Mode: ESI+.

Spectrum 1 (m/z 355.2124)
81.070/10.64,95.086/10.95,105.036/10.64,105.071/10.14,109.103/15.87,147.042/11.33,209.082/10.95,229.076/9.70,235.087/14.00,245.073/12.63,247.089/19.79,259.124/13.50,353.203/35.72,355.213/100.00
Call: Fragments with one fitting formula: 109.103 C8H13+. Formula: undetermined. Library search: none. tR 338 s.

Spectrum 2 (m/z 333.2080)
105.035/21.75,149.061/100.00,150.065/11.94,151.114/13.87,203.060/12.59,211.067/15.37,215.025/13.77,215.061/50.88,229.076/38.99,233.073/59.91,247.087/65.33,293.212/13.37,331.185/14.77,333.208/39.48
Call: Tentative composition C20H29O4+. This scan alone may not settle the call. Much of the strong signal is not assigned to this ion. tR 376 s.

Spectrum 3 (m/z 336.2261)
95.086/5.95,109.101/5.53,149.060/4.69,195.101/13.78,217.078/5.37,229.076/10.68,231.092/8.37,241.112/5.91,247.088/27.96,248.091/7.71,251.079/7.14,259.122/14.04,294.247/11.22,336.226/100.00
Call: Fragments with one fitting formula: 95.086 C7H11+. Formula: undetermined. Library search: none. tR 348 s.

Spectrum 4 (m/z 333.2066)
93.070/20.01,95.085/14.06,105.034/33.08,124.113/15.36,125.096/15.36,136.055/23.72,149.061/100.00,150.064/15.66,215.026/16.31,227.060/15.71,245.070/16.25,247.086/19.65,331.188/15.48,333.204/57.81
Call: Tentative composition C20H29O4+. (p = 0.87). tR 336 s.
Peaks: 93.070 = C7H9+; 95.085 = C7H11+; 105.034 = C7H5O+; 125.096 = C8H13O+; 149.061 = C9H9O2+ (loss of C11H20O2); 333.204 = C20H29O4+ (precursor)

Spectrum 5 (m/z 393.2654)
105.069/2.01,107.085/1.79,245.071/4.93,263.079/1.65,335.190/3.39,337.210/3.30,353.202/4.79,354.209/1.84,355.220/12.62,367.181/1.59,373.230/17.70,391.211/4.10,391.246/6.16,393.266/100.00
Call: Tentative composition C23H37O5+. tR 366 s.

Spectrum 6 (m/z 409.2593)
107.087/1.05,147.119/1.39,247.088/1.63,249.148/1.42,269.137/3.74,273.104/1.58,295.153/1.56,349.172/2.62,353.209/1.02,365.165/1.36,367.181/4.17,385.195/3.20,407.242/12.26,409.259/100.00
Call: Fragments with one fitting formula: 107.087 C8H11+. Formula: undetermined. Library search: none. tR 325 s.

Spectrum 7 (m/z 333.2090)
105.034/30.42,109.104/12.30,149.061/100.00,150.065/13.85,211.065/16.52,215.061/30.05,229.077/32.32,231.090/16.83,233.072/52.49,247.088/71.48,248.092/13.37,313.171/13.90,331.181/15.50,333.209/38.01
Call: Tentative composition C20H29O4+. This scan alone may not settle the call. Much of the strong signal is not assigned to this ion. tR 374 s.

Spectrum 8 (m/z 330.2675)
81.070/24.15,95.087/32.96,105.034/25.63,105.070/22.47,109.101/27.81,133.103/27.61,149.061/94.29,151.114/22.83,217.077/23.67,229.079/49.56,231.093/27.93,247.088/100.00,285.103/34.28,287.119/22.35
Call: Tentative composition C18H36NO4+. This ion alone may not settle the call. Much of the strong signal is not assigned to this ion. tR 353 s.

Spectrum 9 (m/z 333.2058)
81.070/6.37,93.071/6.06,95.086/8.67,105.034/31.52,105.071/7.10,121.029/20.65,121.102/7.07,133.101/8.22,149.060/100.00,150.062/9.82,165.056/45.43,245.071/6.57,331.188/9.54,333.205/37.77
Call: Tentative composition C20H29O4+. This scan alone may not settle the call. (p = 0.79). tR 312 s.
Peaks: 81.070 = C6H9+; 93.071 = C7H9+; 95.086 = C7H11+; 105.034 = C7H5O+; 105.071 = C8H9+; 121.029 = C7H5O2+; 121.102 = C9H13+; 133.101 = C10H13+; 149.060 = C9H9O2+ (loss of C11H20O2); 165.056 = C9H9O3+ (loss of C11H20O); 333.205 = C20H29O4+ (precursor)

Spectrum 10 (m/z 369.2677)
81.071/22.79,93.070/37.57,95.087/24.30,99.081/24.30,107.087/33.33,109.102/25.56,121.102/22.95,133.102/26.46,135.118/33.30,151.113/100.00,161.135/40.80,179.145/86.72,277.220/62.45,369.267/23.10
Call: A weak lead: MG 18:3;O, C21H36O5, [M+H]+. This scan alone may not settle the call. (p = 0.64). tR 377 s.
Peaks: 81.071 = C6H9+; 93.070 = C7H9+; 95.087 = C7H11+; 99.081 = C6H11O+; 107.087 = C8H11+; 109.102 = C8H13+; 121.102 = C9H13+; 133.102 = C10H13+; 135.118 = C10H15+; 151.113 = C10H15O+; 179.145 = C12H19O+ (loss of C9H18O4); 277.220 = C18H29O2+ (loss of C3H8O3); 369.267 = C21H37O5+ (precursor)

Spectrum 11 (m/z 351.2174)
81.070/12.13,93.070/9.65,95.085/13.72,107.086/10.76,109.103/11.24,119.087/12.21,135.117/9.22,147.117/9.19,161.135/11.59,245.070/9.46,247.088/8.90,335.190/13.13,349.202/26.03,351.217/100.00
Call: Ion formula C20H31O5+; adduct and structure open. This scan alone may not settle the call. (p = 0.94). tR 331 s.
Peaks: 81.070 = C6H9+; 93.070 = C7H9+; 95.085 = C7H11+; 107.086 = C8H11+; 119.087 = C9H11+; 135.117 = C10H15+; 147.117 = C11H15+; 351.217 = C20H31O5+ (precursor)

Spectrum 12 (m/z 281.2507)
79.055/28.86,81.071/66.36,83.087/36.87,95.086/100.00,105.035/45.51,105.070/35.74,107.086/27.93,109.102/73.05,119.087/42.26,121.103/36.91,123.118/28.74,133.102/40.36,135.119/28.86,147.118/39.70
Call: Tentative composition C18H33O2+. This scan alone may not settle the call. (p = 0.89). tR 363 s.
Peaks: 79.055 = C6H7+; 81.071 = C6H9+; 83.087 = C6H11+ (loss of C12H22O2); 95.086 = C7H11+ (loss of C11H22O2); 105.070 = C8H9+ (loss of C10H24O2); 107.086 = C8H11+ (loss of C10H22O2); 109.102 = C8H13+ (loss of C10H20O2); 119.087 = C9H11+ (loss of C9H22O2); 123.118 = C9H15+ (loss of C9H18O2); 133.102 = C10H13+ (loss of C8H20O2); 135.119 = C10H15+ (loss of C8H18O2); 147.118 = C11H15+ (loss of C7H18O2)

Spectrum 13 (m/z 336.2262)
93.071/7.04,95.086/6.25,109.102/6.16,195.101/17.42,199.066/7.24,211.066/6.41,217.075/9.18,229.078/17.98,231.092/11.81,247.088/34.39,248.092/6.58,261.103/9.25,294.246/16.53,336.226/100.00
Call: Fragments with one fitting formula: 95.086 C7H11+, 93.071 C7H9+. Formula: undetermined. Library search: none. tR 349 s.

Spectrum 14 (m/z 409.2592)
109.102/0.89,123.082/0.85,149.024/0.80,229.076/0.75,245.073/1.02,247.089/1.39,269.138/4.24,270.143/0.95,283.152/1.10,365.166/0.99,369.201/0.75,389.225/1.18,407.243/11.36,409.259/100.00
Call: Fragments with one fitting formula: 123.082 C8H11O+, 109.102 C8H13+. Formula: undetermined. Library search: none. tR 321 s.

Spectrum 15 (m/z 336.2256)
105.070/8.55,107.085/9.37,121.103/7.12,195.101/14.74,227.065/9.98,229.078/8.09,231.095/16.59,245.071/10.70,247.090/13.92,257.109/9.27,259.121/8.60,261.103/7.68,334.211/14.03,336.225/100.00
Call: Fragments with one fitting formula: 121.103 C9H13+. Formula: undetermined. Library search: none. tR 341 s.

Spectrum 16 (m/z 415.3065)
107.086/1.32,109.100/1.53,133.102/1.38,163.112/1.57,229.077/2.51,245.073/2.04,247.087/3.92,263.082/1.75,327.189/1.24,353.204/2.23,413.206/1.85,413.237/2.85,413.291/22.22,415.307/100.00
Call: Tentative formulas, best first: C23H43O6+ 0.67; C24H39N4O2+ 0.10. The first would be C23H42O6 as [M+H]+. Assuming C23H43O6+: assigned ions: 163.112 C11H15O+, 133.102 C10H13+, 109.100 C8H13+, 107.086 C8H11+. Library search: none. tR 337 s.

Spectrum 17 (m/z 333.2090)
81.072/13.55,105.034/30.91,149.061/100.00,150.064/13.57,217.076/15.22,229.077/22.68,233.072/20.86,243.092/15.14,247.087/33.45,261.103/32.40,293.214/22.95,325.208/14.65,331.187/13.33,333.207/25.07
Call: Tentative composition C20H29O4+. This scan alone may not settle the call. tR 373 s.

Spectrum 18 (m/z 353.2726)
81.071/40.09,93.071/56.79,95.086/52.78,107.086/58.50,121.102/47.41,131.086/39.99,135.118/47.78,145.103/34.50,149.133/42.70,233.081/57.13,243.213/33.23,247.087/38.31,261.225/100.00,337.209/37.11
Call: Tentative composition C21H37O4+. This scan alone may not settle the call. (p = 0.76). tR 371 s.
Peaks: 81.071 = C6H9+; 93.071 = C7H9+; 95.086 = C7H11+; 107.086 = C8H11+; 121.102 = C9H13+; 131.086 = C10H11+; 135.118 = C10H15+; 145.103 = C11H13+; 149.133 = C11H17+; 243.213 = C18H27+ (loss of C3H10O4); 261.225 = C18H29O+ (loss of C3H8O3)

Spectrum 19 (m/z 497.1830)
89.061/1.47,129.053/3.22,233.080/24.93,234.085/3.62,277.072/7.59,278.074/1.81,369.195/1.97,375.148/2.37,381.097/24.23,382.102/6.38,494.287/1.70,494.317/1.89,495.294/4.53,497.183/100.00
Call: Likely formula C25H30O9 ([M+Na]+, ion C25H30NaO9+). Likely class: Benzene and substituted derivatives. (p = 0.86). tR 340 s.
Peaks: 89.061 = C4H9O2+; 277.072 = C14H13O6+; 375.148 = C20H23O7+ (loss of C5H7NaO2); 381.097 = C19H18NaO7+ (loss of C6H12O2); 497.183 = C25H30NaO9+ (precursor)

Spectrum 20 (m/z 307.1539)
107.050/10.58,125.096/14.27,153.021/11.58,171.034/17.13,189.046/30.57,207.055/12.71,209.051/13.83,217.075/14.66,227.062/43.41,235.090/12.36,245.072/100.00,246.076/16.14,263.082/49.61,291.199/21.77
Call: Tentative composition C15H24NaO5+. The call may need more than this one scan. Much of the strong signal is not assigned to this ion. tR 342 s.

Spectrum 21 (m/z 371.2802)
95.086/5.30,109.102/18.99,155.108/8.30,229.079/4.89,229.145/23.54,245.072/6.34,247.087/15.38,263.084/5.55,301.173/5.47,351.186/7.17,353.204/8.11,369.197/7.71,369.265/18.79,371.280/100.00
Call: Fragments with one fitting formula: 109.102 C8H13+. Tentative formulas, best first: C21H39O5+ 0.17. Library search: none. tR 334 s.

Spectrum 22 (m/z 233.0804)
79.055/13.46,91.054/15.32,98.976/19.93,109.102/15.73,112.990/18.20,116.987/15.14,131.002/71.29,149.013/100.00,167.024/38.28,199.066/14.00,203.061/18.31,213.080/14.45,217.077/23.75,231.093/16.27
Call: Tentative composition C11H14NaO4+. This ion alone may not settle the call. Much of the strong signal is not assigned to this ion. tR 330 s.

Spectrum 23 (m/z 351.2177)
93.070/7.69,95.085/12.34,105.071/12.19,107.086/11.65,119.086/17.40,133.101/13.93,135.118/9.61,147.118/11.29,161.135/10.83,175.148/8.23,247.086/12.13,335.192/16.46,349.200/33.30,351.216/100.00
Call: Ion formula C20H31O5+; adduct and structure open. (p = 1.00). tR 329 s.
Peaks: 93.070 = C7H9+; 95.085 = C7H11+; 105.071 = C8H9+; 107.086 = C8H11+; 119.086 = C9H11+; 133.101 = C10H13+; 135.118 = C10H15+; 147.118 = C11H15+; 175.148 = C13H19+ (loss of C7H12O5); 351.216 = C20H31O5+ (precursor)

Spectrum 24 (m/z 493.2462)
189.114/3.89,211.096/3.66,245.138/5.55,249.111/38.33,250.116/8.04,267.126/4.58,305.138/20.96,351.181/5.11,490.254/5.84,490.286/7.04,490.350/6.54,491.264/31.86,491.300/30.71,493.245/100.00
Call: Tentative composition C24H38NaO9+. This scan alone may not settle the call. tR 313 s.

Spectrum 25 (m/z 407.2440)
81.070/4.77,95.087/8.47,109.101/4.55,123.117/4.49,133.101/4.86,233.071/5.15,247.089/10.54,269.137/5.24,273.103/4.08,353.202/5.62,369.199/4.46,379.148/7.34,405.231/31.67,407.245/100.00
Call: Tentative composition C23H35O6+. tR 345 s.

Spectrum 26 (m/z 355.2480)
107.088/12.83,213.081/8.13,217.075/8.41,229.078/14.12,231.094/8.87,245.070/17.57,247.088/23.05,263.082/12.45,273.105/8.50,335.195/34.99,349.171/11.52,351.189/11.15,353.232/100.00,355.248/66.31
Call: Tentative composition C20H35O5+. This scan alone may not settle the call. tR 324 s.

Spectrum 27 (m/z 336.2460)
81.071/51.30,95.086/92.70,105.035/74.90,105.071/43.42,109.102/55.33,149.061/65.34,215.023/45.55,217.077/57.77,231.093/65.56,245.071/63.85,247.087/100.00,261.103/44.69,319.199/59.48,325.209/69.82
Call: Fragments with one fitting formula: 81.071 C6H9+. Formula: undetermined. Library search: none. tR 366 s.

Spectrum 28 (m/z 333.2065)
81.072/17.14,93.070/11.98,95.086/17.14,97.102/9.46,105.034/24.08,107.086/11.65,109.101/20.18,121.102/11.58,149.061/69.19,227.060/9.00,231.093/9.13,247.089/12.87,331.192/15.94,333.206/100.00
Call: Tentative composition C20H29O4+. (p = 0.85). tR 327 s.
Peaks: 81.072 = C6H9+; 93.070 = C7H9+; 95.086 = C7H11+; 97.102 = C7H13+; 105.034 = C7H5O+; 107.086 = C8H11+; 109.101 = C8H13+; 121.102 = C9H13+; 149.061 = C9H9O2+ (loss of C11H20O2); 333.206 = C20H29O4+ (precursor)

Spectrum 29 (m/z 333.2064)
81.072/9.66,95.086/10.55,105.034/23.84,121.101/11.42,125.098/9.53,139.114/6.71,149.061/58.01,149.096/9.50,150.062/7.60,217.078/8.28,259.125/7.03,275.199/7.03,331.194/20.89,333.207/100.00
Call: Tentative composition C20H29O4+. (p = 0.89). tR 325 s.
Peaks: 81.072 = C6H9+; 95.086 = C7H11+; 105.034 = C7H5O+; 121.101 = C9H13+; 125.098 = C8H13O+; 149.061 = C9H9O2+ (loss of C11H20O2); 149.096 = C10H13O+ (loss of C10H16O3); 275.199 = C18H27O2+ (loss of C2H2O2); 333.207 = C20H29O4+ (precursor)

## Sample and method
Organism: Homo sapiens
Mass spectrometer: impact
Sample metadata: method: C18 RP-UHPLC, positive mode, Bruker Maxis Impact; material: Stool
Title: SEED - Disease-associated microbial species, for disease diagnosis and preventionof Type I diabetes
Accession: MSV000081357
